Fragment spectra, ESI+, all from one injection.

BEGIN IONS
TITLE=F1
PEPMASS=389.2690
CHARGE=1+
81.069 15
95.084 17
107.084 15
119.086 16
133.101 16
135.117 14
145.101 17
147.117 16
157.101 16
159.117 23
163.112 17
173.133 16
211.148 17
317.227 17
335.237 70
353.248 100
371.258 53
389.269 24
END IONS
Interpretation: [M+H-2H2O]+ of C24H40O6; probably CC(CCC(=O)O)C1CCC2C3C(O)C(O)C4CC(O)CCC4(C)C3CC(O)C12C or a near isomer. Likely class: Steroids and steroid derivatives. Confidence 0.81. Eluted at 282 s.
Peak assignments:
m/z 81.069 C6H9+
m/z 119.086 C9H11+
m/z 133.101 C10H13+
m/z 135.117 C10H15+
m/z 145.101 C11H13+
m/z 147.117 C11H15+
m/z 157.101 C12H13+
m/z 159.117 C12H15+
m/z 163.112 C11H15O+
m/z 173.133 C13H17+
m/z 211.148 C16H19+
m/z 317.227 C24H29+ (loss of H8O4)
m/z 335.237 C24H31O+ (loss of 3 H2O)
m/z 353.248 C24H33O2+ (loss of 2 H2O)
m/z 371.258 C24H35O3+ (loss of H2O)
m/z 389.269 C24H37O4+ (precursor)
Structure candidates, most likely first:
3beta,7alpha,12alpha-Trihydroxychol-5-en-24-oic Acid, CC(CCC(=O)O)C1CCC2C3C(O)C=C4CC(O)CCC4(C)C3CC(O)C12C as [M+H-H2O]+ 11%
CC(CCC(=O)O)C1CCC2C3C(O)C(O)C4CC(O)CCC4(C)C3CC(O)C12C as [M+H-2H2O]+ 5%
CC(CCC(=O)O)C1CCC2C3C(=O)C(O)C4CC(O)CCC4(C)C3CCC12C as [M+H-H2O]+ 4%
other 80%

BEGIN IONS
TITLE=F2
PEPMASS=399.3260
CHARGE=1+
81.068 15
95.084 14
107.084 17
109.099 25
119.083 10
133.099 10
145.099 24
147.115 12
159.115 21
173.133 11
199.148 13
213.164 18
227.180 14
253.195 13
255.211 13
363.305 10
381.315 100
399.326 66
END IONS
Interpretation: Best ion formula, uncertain: C27H43O2+. The call may need more than this one scan. Confidence 0.60. Eluted at 261 s.
Peak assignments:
m/z 173.133 C13H17+
m/z 199.148 C15H19+
m/z 213.164 C16H21+
m/z 227.180 C17H23+
m/z 253.195 C19H25+
m/z 255.211 C19H27+
m/z 363.305 C27H39+ (loss of 2 H2O)
m/z 381.315 C27H41O+ (loss of H2O)
m/z 399.326 C27H43O2+ (precursor)
Structure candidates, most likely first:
3-hydroxy-5-cholestenoic acid, CC(CCCC(C)C1CCC2C3CC=C4CC(O)CCC4(C)C3CCC12C)C(=O)O as [M+H-H2O]+ 6%
3beta,7beta-Dihydroxy-5beta-cholestan-26-oic acid, CC(CCCC(C)C1CCC2C3C(O)CC4CC(O)CCC4(C)C3CCC12C)C(=O)O as [M+H-2H2O]+ 4%
other 90%

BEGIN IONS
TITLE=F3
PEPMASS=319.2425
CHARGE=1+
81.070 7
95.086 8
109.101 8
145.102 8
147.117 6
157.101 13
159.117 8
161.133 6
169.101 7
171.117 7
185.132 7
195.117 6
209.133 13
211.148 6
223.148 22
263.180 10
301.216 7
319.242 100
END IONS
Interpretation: Candidate ion formulas, none certain: C24H31+ (91% of fragment height). Under C24H31+: assigned ions: 263.180 C20H23+, 223.148 C17H19+, 211.148 C16H19+, 209.133 C16H17+, 195.117 C15H15+, 185.132 C14H17+, 171.117 C13H15+, 169.101 C13H13+, 161.133 C12H17+, 159.117 C12H15+, 157.101 C12H13+, 147.117 C11H15+, 145.102 C11H13+, 109.101 C8H13+, 95.086 C7H11+, 81.070 C6H9+. Precursor loses C4H8 to 263.180. Eluted at 274 s.

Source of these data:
Sample origin: Homo sapiens
Instrument: Q Exactive
Study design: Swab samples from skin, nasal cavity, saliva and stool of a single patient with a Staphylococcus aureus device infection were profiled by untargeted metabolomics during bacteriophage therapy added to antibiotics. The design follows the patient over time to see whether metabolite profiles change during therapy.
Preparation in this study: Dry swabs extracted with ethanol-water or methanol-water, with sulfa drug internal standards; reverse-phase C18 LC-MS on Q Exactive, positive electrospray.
This injection: time: day 3; method: C18 reverse phase, positive ESI, Q Exactive; clinical group: Staphylococcus aureus device infection; extract: ethanol-water (9:1); treatment: bacteriophage therapy with antibiotics; material: feces swab
Title: Bacteriophage
